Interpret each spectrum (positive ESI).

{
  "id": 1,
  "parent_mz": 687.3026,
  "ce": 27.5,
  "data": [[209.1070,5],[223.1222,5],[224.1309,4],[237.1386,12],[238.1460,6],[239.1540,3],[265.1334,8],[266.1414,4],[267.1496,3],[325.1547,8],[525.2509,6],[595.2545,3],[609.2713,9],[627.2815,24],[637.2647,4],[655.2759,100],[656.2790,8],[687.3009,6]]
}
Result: C37H43N4O9+; most likely C37H42N4O9 as [M+H]+. No structure assigned. Class: Tetrapyrroles and derivatives.
Fragment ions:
m/z 687.3009 precursor
m/z 655.2759 C36H39N4O8+ loss of CH4O
m/z 627.2815 C35H39N4O7+ loss of C2H4O2
m/z 609.2713 C35H37N4O6+ loss of C2H6O3
m/z 525.2509 C31H33N4O4+ loss of C6H10O5
m/z 325.1547 C19H21N2O3+
m/z 265.1334 C17H17N2O+
m/z 237.1386 C16H17N2+
m/z 223.1222 C15H15N2+
m/z 209.1070 C14H13N2+

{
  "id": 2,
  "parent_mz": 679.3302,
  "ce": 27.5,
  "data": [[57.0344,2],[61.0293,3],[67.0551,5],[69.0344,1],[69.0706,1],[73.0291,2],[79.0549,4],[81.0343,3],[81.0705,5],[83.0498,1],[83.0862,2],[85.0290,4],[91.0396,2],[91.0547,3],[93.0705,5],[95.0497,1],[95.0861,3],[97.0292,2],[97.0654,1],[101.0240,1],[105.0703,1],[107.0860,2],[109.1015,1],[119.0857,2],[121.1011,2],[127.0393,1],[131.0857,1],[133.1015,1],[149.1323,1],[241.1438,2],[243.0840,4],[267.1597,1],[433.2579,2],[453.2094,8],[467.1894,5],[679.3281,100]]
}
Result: Ion formula probably C33H52NaO13+.
Fragment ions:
m/z 679.3281 precursor
m/z 467.1894 C21H32NaO10+
m/z 453.2094 C21H34NaO9+
m/z 433.2579 C25H37O6+
m/z 267.1597 C15H23O4+
m/z 243.0840 C9H16NaO6+
m/z 241.1438 C13H21O4+
m/z 149.1323 C11H17+
m/z 133.1015 C10H13+
m/z 131.0857 C10H11+
m/z 127.0393 C6H7O3+
m/z 121.1011 C9H13+
m/z 119.0857 C9H11+
m/z 109.1015 C8H13+
m/z 107.0860 C8H11+
m/z 105.0703 C8H9+
m/z 101.0240 C4H5O3+
m/z 97.0654 C6H9O+
m/z 97.0292 C5H5O2+
m/z 95.0861 C7H11+
m/z 95.0497 C6H7O+
m/z 93.0705 C7H9+
m/z 91.0547 C7H7+
m/z 91.0396 C3H7O3+
m/z 85.0290 C4H5O2+
m/z 83.0862 C6H11+
m/z 83.0498 C5H7O+
m/z 81.0705 C6H9+
m/z 81.0343 C5H5O+
m/z 79.0549 C6H7+
m/z 73.0291 C3H5O2+
m/z 69.0706 C5H9+
m/z 69.0344 C4H5O+
m/z 67.0551 C5H7+
m/z 61.0293 C2H5O2+
m/z 57.0344 C3H5O+

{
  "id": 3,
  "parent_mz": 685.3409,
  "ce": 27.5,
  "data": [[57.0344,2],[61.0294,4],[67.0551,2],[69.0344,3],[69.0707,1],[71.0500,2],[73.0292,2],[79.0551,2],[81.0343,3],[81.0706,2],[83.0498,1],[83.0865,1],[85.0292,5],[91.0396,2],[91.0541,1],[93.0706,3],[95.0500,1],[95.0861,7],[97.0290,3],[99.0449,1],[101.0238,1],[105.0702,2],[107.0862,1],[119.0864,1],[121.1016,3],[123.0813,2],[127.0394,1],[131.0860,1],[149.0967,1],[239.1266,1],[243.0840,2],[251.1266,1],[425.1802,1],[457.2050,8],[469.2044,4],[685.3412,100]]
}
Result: Small ions: 149.0967 C10H13O+, 131.0860 C10H11+, 127.0394 C6H7O3+, 121.1016 C9H13+, 105.0702 C8H9+, 101.0238 C4H5O3+, 97.0290 C5H5O2+, 95.0861 C7H11+, 91.0541 C7H7+, 91.0396 C3H7O3+. No confident formula. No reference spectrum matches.

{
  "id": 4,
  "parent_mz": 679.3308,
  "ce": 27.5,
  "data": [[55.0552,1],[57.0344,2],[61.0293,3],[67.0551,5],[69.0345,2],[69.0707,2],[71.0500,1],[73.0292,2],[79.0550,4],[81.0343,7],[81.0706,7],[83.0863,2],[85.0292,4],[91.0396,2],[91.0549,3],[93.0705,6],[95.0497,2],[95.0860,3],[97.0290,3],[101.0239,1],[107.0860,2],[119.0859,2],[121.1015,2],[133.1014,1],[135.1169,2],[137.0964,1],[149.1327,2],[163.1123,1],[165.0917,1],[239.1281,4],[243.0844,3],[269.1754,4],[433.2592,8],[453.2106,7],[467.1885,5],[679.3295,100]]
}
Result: Ion formula probably C33H52NaO13+.
Fragment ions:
m/z 679.3295 precursor
m/z 467.1885 C21H32NaO10+
m/z 433.2592 C25H37O6+
m/z 269.1754 C15H25O4+
m/z 243.0844 C9H16NaO6+
m/z 239.1281 C13H19O4+
m/z 165.0917 C10H13O2+
m/z 163.1123 C11H15O+
m/z 149.1327 C11H17+
m/z 137.0964 C9H13O+
m/z 135.1169 C10H15+
m/z 133.1014 C10H13+
m/z 121.1015 C9H13+
m/z 119.0859 C9H11+
m/z 107.0860 C8H11+
m/z 101.0239 C4H5O3+
m/z 97.0290 C5H5O2+
m/z 95.0860 C7H11+
m/z 95.0497 C6H7O+
m/z 93.0705 C7H9+
m/z 91.0549 C7H7+
m/z 91.0396 C3H7O3+
m/z 85.0292 C4H5O2+
m/z 83.0863 C6H11+
m/z 81.0706 C6H9+
m/z 81.0343 C5H5O+
m/z 79.0550 C6H7+
m/z 73.0292 C3H5O2+
m/z 71.0500 C4H7O+
m/z 69.0707 C5H9+
m/z 67.0551 C5H7+
m/z 61.0293 C2H5O2+
m/z 57.0344 C3H5O+
m/z 55.0552 C4H7+

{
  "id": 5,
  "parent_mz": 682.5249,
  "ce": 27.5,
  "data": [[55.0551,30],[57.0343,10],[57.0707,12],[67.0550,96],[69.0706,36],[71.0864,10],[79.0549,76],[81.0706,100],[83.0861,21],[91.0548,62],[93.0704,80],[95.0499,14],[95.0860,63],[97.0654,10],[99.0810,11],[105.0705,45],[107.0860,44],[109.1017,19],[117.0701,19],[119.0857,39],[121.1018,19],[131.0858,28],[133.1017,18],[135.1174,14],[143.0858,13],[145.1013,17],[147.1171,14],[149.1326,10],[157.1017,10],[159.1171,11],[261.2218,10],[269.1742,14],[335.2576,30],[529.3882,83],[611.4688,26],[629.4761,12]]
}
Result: Small ions: 159.1171 C12H15+, 157.1017 C12H13+, 149.1326 C11H17+, 147.1171 C11H15+, 145.1013 C11H13+, 143.0858 C11H11+, 135.1174 C10H15+, 133.1017 C10H13+, 131.0858 C10H11+, 121.1018 C9H13+, 119.0857 C9H11+, 117.0701 C9H9+, 109.1017 C8H13+, 107.0860 C8H11+, 105.0705 C8H9+, 99.0810 C6H11O+, 95.0860 C7H11+, 93.0704 C7H9+, 91.0548 C7H7+, 83.0861 C6H11+. No confident formula. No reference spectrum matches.

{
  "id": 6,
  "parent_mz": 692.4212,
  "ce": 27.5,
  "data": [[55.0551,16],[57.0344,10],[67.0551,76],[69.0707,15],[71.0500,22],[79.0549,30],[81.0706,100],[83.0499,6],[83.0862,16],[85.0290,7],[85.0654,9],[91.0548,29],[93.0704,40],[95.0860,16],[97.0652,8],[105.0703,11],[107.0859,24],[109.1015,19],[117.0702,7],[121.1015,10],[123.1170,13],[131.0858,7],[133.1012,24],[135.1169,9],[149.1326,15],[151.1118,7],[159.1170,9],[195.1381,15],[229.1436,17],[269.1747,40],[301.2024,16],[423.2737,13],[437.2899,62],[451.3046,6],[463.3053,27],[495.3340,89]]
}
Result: Ion formula probably C34H62NO13+.
Fragment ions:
m/z 495.3340 C31H45NO4+•
m/z 451.3046 C26H43O6+
m/z 437.2899 C25H41O6+
m/z 423.2737 C24H39O6+
m/z 269.1747 C15H25O4+
m/z 229.1436 C12H21O4+
m/z 195.1381 C12H19O2+
m/z 159.1170 C12H15+
m/z 151.1118 C10H15O+
m/z 149.1326 C11H17+
m/z 135.1169 C10H15+
m/z 133.1012 C10H13+
m/z 131.0858 C10H11+
m/z 123.1170 C9H15+
m/z 121.1015 C9H13+
m/z 117.0702 C9H9+
m/z 109.1015 C8H13+
m/z 107.0859 C8H11+
m/z 105.0703 C8H9+
m/z 97.0652 C6H9O+
m/z 95.0860 C7H11+
m/z 93.0704 C7H9+
m/z 91.0548 C7H7+
m/z 85.0654 C5H9O+
m/z 85.0290 C4H5O2+
m/z 83.0862 C6H11+
m/z 83.0499 C5H7O+
m/z 81.0706 C6H9+
m/z 79.0549 C6H7+
m/z 71.0500 C4H7O+
m/z 69.0707 C5H9+
m/z 67.0551 C5H7+
m/z 57.0344 C3H5O+
m/z 55.0551 C4H7+

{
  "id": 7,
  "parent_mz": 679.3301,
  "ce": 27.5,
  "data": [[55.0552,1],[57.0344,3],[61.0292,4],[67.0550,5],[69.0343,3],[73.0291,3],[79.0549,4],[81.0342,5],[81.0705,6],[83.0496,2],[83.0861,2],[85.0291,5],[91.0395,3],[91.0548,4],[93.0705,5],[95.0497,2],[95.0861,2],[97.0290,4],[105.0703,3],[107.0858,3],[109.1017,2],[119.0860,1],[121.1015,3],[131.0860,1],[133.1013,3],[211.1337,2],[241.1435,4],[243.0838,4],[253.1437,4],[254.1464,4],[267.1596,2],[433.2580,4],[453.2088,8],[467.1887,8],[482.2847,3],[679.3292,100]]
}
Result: Ion formula probably C33H52NaO13+.
Fragment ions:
m/z 679.3292 precursor
m/z 467.1887 C21H32NaO10+
m/z 453.2088 C21H34NaO9+
m/z 433.2580 C25H37O6+
m/z 267.1596 C15H23O4+
m/z 253.1437 C14H21O4+
m/z 243.0838 C9H16NaO6+
m/z 241.1435 C13H21O4+
m/z 211.1337 C12H19O3+
m/z 133.1013 C10H13+
m/z 131.0860 C10H11+
m/z 121.1015 C9H13+
m/z 119.0860 C9H11+
m/z 109.1017 C8H13+
m/z 107.0858 C8H11+
m/z 105.0703 C8H9+
m/z 97.0290 C5H5O2+
m/z 95.0861 C7H11+
m/z 95.0497 C6H7O+
m/z 93.0705 C7H9+
m/z 91.0548 C7H7+
m/z 91.0395 C3H7O3+
m/z 85.0291 C4H5O2+
m/z 83.0861 C6H11+
m/z 83.0496 C5H7O+
m/z 81.0705 C6H9+
m/z 81.0342 C5H5O+
m/z 79.0549 C6H7+
m/z 73.0291 C3H5O2+
m/z 69.0343 C4H5O+
m/z 67.0550 C5H7+
m/z 61.0292 C2H5O2+
m/z 57.0344 C3H5O+
m/z 55.0552 C4H7+

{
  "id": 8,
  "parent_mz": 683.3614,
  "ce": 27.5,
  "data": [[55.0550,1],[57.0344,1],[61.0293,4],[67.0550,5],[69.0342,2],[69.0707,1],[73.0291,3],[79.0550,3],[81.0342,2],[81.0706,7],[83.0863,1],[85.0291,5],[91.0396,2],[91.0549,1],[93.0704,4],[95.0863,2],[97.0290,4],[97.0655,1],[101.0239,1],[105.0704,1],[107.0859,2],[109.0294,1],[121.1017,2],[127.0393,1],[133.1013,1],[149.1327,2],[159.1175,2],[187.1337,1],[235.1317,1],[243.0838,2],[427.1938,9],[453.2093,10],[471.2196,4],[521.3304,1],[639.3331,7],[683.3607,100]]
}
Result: Small ions: 159.1175 C12H15+, 149.1327 C11H17+, 133.1013 C10H13+, 127.0393 C6H7O3+, 121.1017 C9H13+, 107.0859 C8H11+, 105.0704 C8H9+, 101.0239 C4H5O3+, 97.0290 C5H5O2+, 93.0704 C7H9+, 91.0396 C3H7O3+. Ranked ion formulas (unconfirmed): C33H56NaO13+ (57% of fragment height). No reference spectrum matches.

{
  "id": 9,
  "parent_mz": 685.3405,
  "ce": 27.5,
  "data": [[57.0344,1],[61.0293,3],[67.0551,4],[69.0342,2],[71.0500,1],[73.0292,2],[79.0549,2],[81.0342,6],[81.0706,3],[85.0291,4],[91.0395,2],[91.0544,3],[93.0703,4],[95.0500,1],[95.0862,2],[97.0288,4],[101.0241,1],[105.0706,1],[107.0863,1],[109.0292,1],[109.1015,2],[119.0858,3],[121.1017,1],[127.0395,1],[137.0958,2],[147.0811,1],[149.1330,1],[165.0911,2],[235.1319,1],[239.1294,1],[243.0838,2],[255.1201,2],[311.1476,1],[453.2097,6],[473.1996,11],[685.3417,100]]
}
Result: Ion formula probably C32H54NaO14+.
Fragment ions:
m/z 685.3417 precursor
m/z 473.1996 C20H34NaO11+
m/z 453.2097 C21H34NaO9+
m/z 311.1476 C14H24NaO6+
m/z 255.1201 C11H20NaO5+
m/z 243.0838 C9H16NaO6+
m/z 165.0911 C10H13O2+
m/z 149.1330 C11H17+
m/z 147.0811 C10H11O+
m/z 137.0958 C9H13O+
m/z 127.0395 C6H7O3+
m/z 121.1017 C9H13+
m/z 119.0858 C9H11+
m/z 109.1015 C8H13+
m/z 109.0292 C6H5O2+
m/z 107.0863 C8H11+
m/z 105.0706 C8H9+
m/z 101.0241 C4H5O3+
m/z 97.0288 C5H5O2+
m/z 95.0862 C7H11+
m/z 95.0500 C6H7O+
m/z 93.0703 C7H9+
m/z 91.0544 C7H7+
m/z 91.0395 C3H7O3+
m/z 85.0291 C4H5O2+
m/z 81.0706 C6H9+
m/z 81.0342 C5H5O+
m/z 79.0549 C6H7+
m/z 73.0292 C3H5O2+
m/z 71.0500 C4H7O+
m/z 69.0342 C4H5O+
m/z 67.0551 C5H7+
m/z 61.0293 C2H5O2+
m/z 57.0344 C3H5O+

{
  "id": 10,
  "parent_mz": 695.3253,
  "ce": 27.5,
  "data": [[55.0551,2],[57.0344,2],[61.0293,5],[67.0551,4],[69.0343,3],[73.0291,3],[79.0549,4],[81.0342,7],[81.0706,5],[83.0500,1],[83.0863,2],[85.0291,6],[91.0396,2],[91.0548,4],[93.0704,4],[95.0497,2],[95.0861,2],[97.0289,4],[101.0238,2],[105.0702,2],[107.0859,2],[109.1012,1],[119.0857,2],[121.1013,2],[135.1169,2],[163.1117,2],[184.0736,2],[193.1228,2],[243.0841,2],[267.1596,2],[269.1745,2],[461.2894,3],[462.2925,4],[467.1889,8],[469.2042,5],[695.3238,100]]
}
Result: Small ions: 163.1117 C11H15O+, 135.1169 C10H15+, 121.1013 C9H13+, 119.0857 C9H11+, 109.1012 C8H13+, 107.0859 C8H11+, 105.0702 C8H9+, 101.0238 C4H5O3+, 97.0289 C5H5O2+, 95.0861 C7H11+, 95.0497 C6H7O+, 93.0704 C7H9+, 91.0548 C7H7+, 91.0396 C3H7O3+. No confident formula. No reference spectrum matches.

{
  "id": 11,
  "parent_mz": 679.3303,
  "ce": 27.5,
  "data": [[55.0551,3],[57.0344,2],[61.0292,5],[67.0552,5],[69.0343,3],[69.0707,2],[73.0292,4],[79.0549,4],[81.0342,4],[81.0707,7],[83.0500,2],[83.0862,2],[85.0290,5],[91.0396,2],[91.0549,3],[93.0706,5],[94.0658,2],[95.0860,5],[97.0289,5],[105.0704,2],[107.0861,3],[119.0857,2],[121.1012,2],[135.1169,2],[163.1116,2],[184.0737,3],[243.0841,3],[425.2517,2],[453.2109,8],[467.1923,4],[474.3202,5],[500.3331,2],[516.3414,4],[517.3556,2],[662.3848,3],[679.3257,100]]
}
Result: Small ions: 163.1116 C11H15O+, 135.1169 C10H15+, 121.1012 C9H13+, 119.0857 C9H11+, 107.0861 C8H11+, 105.0704 C8H9+, 97.0289 C5H5O2+, 95.0860 C7H11+, 91.0396 C3H7O3+, 85.0290 C4H5O2+. No confident formula. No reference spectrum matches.

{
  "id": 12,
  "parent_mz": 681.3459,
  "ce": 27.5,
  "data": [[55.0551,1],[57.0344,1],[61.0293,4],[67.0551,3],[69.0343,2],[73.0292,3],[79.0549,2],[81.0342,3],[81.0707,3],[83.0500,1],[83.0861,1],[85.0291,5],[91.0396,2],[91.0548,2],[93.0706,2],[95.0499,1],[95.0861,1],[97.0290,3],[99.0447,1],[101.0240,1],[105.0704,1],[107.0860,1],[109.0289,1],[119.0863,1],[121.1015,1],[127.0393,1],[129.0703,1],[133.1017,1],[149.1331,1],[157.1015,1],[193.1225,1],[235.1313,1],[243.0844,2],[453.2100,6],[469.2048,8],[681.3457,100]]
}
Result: C33H54NaO13+; most likely C33H54O13 as [M+Na]+. No structure assigned.
Fragment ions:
m/z 681.3457 precursor
m/z 469.2048 C21H34NaO10+
m/z 453.2100 C21H34NaO9+
m/z 243.0844 C9H16NaO6+
m/z 235.1313 C12H20NaO3+
m/z 193.1225 C12H17O2+
m/z 157.1015 C12H13+
m/z 149.1331 C11H17+
m/z 133.1017 C10H13+
m/z 129.0703 C10H9+
m/z 127.0393 C6H7O3+
m/z 121.1015 C9H13+
m/z 119.0863 C9H11+
m/z 109.0289 C6H5O2+
m/z 107.0860 C8H11+
m/z 105.0704 C8H9+
m/z 101.0240 C4H5O3+
m/z 99.0447 C5H7O2+
m/z 97.0290 C5H5O2+
m/z 95.0861 C7H11+
m/z 95.0499 C6H7O+
m/z 93.0706 C7H9+
m/z 91.0548 C7H7+
m/z 91.0396 C3H7O3+
m/z 85.0291 C4H5O2+
m/z 83.0861 C6H11+
m/z 83.0500 C5H7O+
m/z 81.0707 C6H9+
m/z 81.0342 C5H5O+
m/z 79.0549 C6H7+
m/z 73.0292 C3H5O2+
m/z 69.0343 C4H5O+
m/z 67.0551 C5H7+
m/z 61.0293 C2H5O2+
m/z 57.0344 C3H5O+
m/z 55.0551 C4H7+

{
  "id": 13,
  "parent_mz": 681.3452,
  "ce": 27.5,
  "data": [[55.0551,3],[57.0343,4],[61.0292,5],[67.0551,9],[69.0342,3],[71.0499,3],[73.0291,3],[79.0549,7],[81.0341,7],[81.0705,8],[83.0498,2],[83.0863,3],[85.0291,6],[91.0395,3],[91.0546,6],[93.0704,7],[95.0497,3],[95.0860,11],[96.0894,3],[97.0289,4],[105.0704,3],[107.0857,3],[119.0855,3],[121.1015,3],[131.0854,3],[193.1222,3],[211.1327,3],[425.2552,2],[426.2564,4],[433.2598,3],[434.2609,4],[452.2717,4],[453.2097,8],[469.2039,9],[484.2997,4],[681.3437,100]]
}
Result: Small ions: 131.0854 C10H11+, 121.1015 C9H13+, 119.0855 C9H11+, 107.0857 C8H11+, 105.0704 C8H9+, 97.0289 C5H5O2+, 95.0860 C7H11+, 95.0497 C6H7O+, 93.0704 C7H9+, 91.0546 C7H7+, 91.0395 C3H7O3+, 81.0705 C6H9+, 81.0341 C5H5O+. No confident formula. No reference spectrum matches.

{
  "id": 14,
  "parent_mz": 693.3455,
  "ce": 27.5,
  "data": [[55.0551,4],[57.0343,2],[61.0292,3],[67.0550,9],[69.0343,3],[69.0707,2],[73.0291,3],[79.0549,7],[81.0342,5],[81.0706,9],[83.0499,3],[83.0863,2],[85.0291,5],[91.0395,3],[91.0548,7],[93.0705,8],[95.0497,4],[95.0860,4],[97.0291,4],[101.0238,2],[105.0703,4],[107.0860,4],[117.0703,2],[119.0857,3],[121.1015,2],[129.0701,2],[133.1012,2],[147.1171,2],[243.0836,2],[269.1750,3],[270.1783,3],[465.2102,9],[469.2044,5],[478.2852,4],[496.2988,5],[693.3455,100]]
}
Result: C34H54NaO13+; most likely C34H54O13 as [M+Na]+. No structure assigned.
Fragment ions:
m/z 693.3455 precursor
m/z 469.2044 C21H34NaO10+
m/z 465.2102 C22H34NaO9+
m/z 269.1750 C15H25O4+
m/z 243.0836 C9H16NaO6+
m/z 147.1171 C11H15+
m/z 133.1012 C10H13+
m/z 129.0701 C10H9+
m/z 121.1015 C9H13+
m/z 119.0857 C9H11+
m/z 117.0703 C9H9+
m/z 107.0860 C8H11+
m/z 105.0703 C8H9+
m/z 101.0238 C4H5O3+
m/z 97.0291 C5H5O2+
m/z 95.0860 C7H11+
m/z 95.0497 C6H7O+
m/z 93.0705 C7H9+
m/z 91.0548 C7H7+
m/z 91.0395 C3H7O3+
m/z 85.0291 C4H5O2+
m/z 83.0863 C6H11+
m/z 83.0499 C5H7O+
m/z 81.0706 C6H9+
m/z 81.0342 C5H5O+
m/z 79.0549 C6H7+
m/z 73.0291 C3H5O2+
m/z 69.0707 C5H9+
m/z 69.0343 C4H5O+
m/z 67.0550 C5H7+
m/z 61.0292 C2H5O2+
m/z 57.0343 C3H5O+
m/z 55.0551 C4H7+

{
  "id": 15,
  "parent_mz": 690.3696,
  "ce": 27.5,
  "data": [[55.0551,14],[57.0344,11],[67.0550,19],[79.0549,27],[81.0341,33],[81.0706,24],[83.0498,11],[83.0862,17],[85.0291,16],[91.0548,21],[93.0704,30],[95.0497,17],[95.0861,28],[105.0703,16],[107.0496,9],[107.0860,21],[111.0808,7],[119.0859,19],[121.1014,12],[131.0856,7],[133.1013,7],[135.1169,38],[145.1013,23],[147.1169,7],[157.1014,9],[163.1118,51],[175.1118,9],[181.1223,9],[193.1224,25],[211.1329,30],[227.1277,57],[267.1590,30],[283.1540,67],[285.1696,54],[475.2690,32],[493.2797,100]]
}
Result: Tentatively the lipid MGDG 24:5;O4 (C33H52O14, [M+NH4]+).
Fragment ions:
m/z 493.2797 C27H41O8+ loss of C6H15NO6
m/z 285.1696 C15H25O5+
m/z 283.1540 C15H23O5+
m/z 267.1590 C15H23O4+
m/z 227.1277 C12H19O4+
m/z 211.1329 C12H19O3+
m/z 193.1224 C12H17O2+
m/z 181.1223 C11H17O2+
m/z 175.1118 C12H15O+
m/z 163.1118 C11H15O+
m/z 157.1014 C12H13+
m/z 147.1169 C11H15+
m/z 145.1013 C11H13+
m/z 135.1169 C10H15+
m/z 133.1013 C10H13+
m/z 131.0856 C10H11+
m/z 121.1014 C9H13+
m/z 119.0859 C9H11+
m/z 111.0808 C7H11O+
m/z 107.0860 C8H11+
m/z 107.0496 C7H7O+
m/z 105.0703 C8H9+
m/z 95.0861 C7H11+
m/z 95.0497 C6H7O+
m/z 93.0704 C7H9+
m/z 91.0548 C7H7+
m/z 85.0291 C4H5O2+
m/z 83.0862 C6H11+
m/z 83.0498 C5H7O+
m/z 81.0706 C6H9+
m/z 81.0341 C5H5O+
m/z 79.0549 C6H7+
m/z 67.0550 C5H7+
m/z 57.0344 C3H5O+
m/z 55.0551 C4H7+

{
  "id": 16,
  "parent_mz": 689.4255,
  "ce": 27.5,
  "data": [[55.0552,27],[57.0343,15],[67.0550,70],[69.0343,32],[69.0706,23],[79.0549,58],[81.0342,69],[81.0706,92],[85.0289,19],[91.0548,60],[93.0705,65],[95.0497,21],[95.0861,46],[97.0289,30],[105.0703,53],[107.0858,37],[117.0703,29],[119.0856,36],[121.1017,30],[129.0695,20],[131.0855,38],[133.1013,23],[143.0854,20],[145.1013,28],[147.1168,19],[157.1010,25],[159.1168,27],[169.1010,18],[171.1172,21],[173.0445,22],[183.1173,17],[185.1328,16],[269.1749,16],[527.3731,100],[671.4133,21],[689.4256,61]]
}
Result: Losses from the precursor: H2O to 671.4133, C6H10O5 to 527.3731. Small ions: 173.0445 C7H9O5+, 171.1172 C13H15+, 169.1010 C13H13+, 159.1168 C12H15+, 157.1010 C12H13+, 147.1168 C11H15+, 145.1013 C11H13+, 143.0854 C11H11+, 133.1013 C10H13+, 131.0855 C10H11+, 129.0695 C10H9+, 121.1017 C9H13+, 119.0856 C9H11+, 117.0703 C9H9+, 107.0858 C8H11+, 105.0703 C8H9+, 97.0289 C5H5O2+, 95.0861 C7H11+, 95.0497 C6H7O+, 93.0705 C7H9+, 91.0548 C7H7+, 85.0289 C4H5O2+. No confident formula. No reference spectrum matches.

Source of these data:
Source given for the study: Bergenia purpurascens
MS platform: Q Exactive
Title: Reference metabolome of Bergenia purpurascens, several tissues, redundant spectra removed
